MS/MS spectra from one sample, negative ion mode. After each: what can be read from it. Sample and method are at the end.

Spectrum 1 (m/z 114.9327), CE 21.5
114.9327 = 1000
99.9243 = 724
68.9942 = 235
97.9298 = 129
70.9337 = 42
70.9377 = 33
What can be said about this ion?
Likely inorganic or metal-containing ion. This scan alone may not settle the call. (p = 0.78). RT 20.6 min.

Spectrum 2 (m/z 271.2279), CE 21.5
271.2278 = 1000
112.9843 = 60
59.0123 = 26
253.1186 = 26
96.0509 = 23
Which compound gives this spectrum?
Ion formula probably C16H31O3-. RT 20.7 min.

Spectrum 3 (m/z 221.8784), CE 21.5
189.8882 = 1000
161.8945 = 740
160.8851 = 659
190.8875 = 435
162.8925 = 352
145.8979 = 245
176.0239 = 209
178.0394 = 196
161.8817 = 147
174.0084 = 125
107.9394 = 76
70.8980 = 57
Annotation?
Likely inorganic or metal-containing ion. (p = 0.80). RT 20.7 min.

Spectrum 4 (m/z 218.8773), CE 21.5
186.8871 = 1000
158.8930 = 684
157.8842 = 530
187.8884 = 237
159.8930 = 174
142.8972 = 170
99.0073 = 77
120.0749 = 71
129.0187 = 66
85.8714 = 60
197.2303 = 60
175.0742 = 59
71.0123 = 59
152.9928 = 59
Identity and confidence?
Likely inorganic or metal-containing ion. (p = 0.80). RT 20.7 min.

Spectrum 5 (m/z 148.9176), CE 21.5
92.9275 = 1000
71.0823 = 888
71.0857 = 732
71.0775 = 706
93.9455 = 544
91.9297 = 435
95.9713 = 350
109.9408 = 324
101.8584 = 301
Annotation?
Likely inorganic or metal-containing ion. (p = 0.80). RT 20.7 min.

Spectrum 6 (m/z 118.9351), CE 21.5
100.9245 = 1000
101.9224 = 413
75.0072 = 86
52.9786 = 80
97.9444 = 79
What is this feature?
Likely inorganic or metal-containing ion. (p = 0.65) The spectrum may be mixed. RT 20.7 min.

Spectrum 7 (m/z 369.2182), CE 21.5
295.1816 = 1000 C19H23N2O- loss of C3H6O2
233.1653 = 429 C14H21N2O-
71.1025 = 199
227.0392 = 93
64.0421 = 89
130.9212 = 81
Best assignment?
Ion formula probably C22H29N2O3-. (p = 0.51). RT 20.7 min.

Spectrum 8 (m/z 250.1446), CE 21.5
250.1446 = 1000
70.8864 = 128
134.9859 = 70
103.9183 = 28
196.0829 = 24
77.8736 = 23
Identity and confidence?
Likely inorganic or metal-containing ion. This scan alone may not settle the call. (p = 0.78). RT 20.6 min.

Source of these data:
Organism: Solanum lycopersicum
Acquired on: Thermo Q Exactive Plus Orbitrap
Sample metadata: strain: Moneymaker; treatment: control (no waterlogging); method: C30 reversed phase, negative mode; material: roots; extract: isopropanol/chloroform/methanol lipid extraction; chromatography: Reversed phase; Thermo Accucore C30 (150 x 2.1mm,2.6um)
Project: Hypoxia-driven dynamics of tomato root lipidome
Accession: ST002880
